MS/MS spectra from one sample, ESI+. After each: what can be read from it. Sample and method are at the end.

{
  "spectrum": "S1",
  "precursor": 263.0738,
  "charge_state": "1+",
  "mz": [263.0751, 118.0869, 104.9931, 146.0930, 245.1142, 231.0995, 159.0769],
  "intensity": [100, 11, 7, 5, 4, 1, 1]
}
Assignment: Fragments with one fitting formula: 159.0769 C6H11N2O3+. Formula: undetermined. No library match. Elutes at 11.6 min.

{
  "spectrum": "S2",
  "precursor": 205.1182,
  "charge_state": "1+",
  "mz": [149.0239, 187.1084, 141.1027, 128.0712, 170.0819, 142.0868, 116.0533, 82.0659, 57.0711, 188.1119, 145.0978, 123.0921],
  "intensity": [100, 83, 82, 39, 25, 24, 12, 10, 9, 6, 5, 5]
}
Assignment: Fragments with one fitting formula: 145.0978 C6H13N2O2+, 128.0712 C6H10NO2+, 82.0659 C5H8N+. Formula: undetermined. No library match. Elutes at 11.6 min.

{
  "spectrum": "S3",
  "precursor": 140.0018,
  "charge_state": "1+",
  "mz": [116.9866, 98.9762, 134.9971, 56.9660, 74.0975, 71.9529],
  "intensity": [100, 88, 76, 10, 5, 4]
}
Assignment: Likely inorganic or metal-containing ion. Estimated probability 0.80. Elutes at 11.6 min.

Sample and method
Source: Geodermatophilaceae_bacterium
Mass spectrometer: Q Exactive
Preparation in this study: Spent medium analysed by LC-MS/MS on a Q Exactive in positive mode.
Treatment: bacterial isolate incubation in plant exudates
Method: Q Exactive, positive mode, LC-MS/MS
Material: spent medium
Strain: URHA0031
Dataset: Avena isolates exudates uptake
